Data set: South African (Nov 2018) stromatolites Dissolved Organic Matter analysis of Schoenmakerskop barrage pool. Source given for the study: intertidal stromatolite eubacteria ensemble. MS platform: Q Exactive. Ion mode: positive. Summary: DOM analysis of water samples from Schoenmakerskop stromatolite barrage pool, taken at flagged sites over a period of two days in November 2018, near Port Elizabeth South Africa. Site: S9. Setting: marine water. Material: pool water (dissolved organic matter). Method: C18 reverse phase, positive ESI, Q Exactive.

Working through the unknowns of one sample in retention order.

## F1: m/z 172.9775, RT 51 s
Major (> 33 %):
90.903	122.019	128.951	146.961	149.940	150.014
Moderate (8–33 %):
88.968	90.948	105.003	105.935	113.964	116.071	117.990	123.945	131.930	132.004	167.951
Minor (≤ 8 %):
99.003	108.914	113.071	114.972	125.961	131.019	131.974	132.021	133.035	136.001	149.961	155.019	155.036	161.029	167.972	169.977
Likely inorganic or metal-containing ion. (p = 0.80)

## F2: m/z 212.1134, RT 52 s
Major (> 33 %):
85.029 [C4H5O2+]	127.039 [C6H7O3+ (CH11NO3 lost)]	145.050 [C6H9O4+ (CH9NO2 lost)]
Moderate (8–33 %):
97.028 [C5H5O2+]	163.060 [C6H11O5+ (CH7NO lost)]	180.087 [C6H14NO5+ (CH4O lost)]
Minor (≤ 8 %):
91.039	99.044 [C5H7O2+]	115.087
Tentatively Methyl beta-galactoside, COC1OC(CO)C(O)C(O)C1O or a related isomer (C7H14O6, [M+NH4]+). (p = 0.51).
Candidates for C7H14O6 [M+NH4]+, with the chance of each: Methyl beta-galactoside, COC1OC(CO)C(O)C(O)C1O, p=0.51 | 1-(5-hydroxy-4-methoxy-1,3-dioxan-2-yl)ethane-1,2-diol, COC1OC(C(O)CO)OCC1O, p=0.11 | other, p=0.38

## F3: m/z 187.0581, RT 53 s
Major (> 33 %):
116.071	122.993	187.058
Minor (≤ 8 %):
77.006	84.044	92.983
Ion formula probably C6H12NaO5+. This scan alone may not settle the call. Some main peaks are unassigned, so the spectrum may be mixed.

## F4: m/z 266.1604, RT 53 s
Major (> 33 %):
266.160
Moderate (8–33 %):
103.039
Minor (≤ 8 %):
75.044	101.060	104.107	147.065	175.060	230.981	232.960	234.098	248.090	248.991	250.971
Candidate ion formulas, none certain: C11H24NO6+ 0.44. Precursor loses C6H10O5 to 104.107. By mass alone: 147.065 C6H11O4+, 104.107 C5H14NO+, 103.039 C4H7O3+, 101.060 C5H9O2+, 75.044 C3H7O2+.

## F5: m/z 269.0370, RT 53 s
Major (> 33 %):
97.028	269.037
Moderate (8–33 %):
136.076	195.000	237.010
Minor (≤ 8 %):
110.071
Candidate ion formulas, none certain: C16H10ClO2+ 0.19. Precursor loses CH4O to 237.010.

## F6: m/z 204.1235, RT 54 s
Major (> 33 %):
85.029 [C4H5O2+]	126.055 [C6H8NO2+ (C3H10O2 lost)]	138.055 [C7H8NO2+ (C2H10O2 lost)]	204.123 [C9H18NO4+ precursor]
Moderate (8–33 %):
84.045 [C4H6NO+]	85.065 [C5H9O+]	96.044 [C5H6NO+]	98.060 [C5H8NO+]	144.066 [C6H10NO3+ (C3H8O lost)]	145.050 [C6H9O4+ (C3H9N lost)]	168.066	186.075
Minor (≤ 8 %):
97.028 [C5H5O2+]	99.044 [C5H7O2+]	109.028	113.060 [C6H9O2+ (C3H9NO2 lost)]	114.055	127.039	144.102 [C7H14NO2+ (C2H4O2 lost)]	158.129
Tentatively Acetylcarnitine, CC(=O)OC(CC(=O)O)C[N+](C)(C)C or a related isomer (C9H18NO4, [M]+). (p = 0.56).
Candidates for C9H18NO4 [M+H]+, with the chance of each: Acetylcarnitine, CC(=O)OC(CC(=O)O)C[N+](C)(C)C, p=0.30 | other, p=0.70

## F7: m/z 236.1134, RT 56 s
Major (> 33 %):
126.055 [C6H8NO2+]	138.055 [C7H8NO2+ (C2H10O4 lost)]
Moderate (8–33 %):
84.045 [C4H6NO+]	98.060 [C5H8NO+]	144.066 [C6H10NO3+ (C3H8O3 lost)]	168.066 [C8H10NO3+ (CH8O3 lost)]	186.076 [C8H12NO4+ (CH6O2 lost)]	204.087 [C8H14NO5+ (CH4O lost)]
Minor (≤ 8 %):
96.044 [C5H6NO+]	97.028 [C5H5O2+]	97.065	99.044	109.028 [C6H5O2+]	116.071 [C5H10NO2+]	118.050	126.091	127.039 [C6H7O3+]	140.071	141.055	146.060 [C9H8NO+ (H10O5 lost)]	158.081 [C7H12NO3+ (C2H6O3 lost)]	162.055	172.097 [C8H14NO3+ (CH2O2 + H2O lost)]	176.070	176.092 [C7H14NO4+ (C2H4O2 lost)]	186.112	190.085	200.092	204.121	212.940	218.081	218.101	218.118
[M+H]+ of C9H17NO6; probably Methyl 2-acetamido-2-deoxy-glucopyranoside, COC1OC(CO)C(O)C(O)C1NC(C)=O or a near isomer. Class: Organooxygen compounds. (p = 0.77)

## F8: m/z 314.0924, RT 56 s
Major (> 33 %):
97.028 [C5H5O2+]	136.062 [C5H6N5+]
Moderate (8–33 %):
115.039 [C5H7O3+]	133.049 [C5H9O4+]	314.093 [C11H16N5O4S+ precursor]
Minor (≤ 8 %):
85.028 [C4H5O2+]	86.096	127.039 [C6H7O3+]	143.016 [C6H7O2S+]	164.057 [C6H6N5O+]	171.113 [C8H15N2O2+]	211.059	213.124	217.118	229.071	296.084
Tentatively 5'-Deoxy-5'-(methylsulfinyl)adenosine, C[S+]([O-])CC1OC(n2cnc3c(N)ncnc32)C(O)C1O or a related isomer (C11H15N5O4S, [M+H]+). (p = 0.59).
Candidates for C11H15N5O4S [M+H]+, with the chance of each: 5'-Deoxy-5'-(methylsulfinyl)adenosine, C[S+]([O-])CC1OC(n2cnc3c(N)ncnc32)C(O)C1O, p=0.10 | other, p=0.90
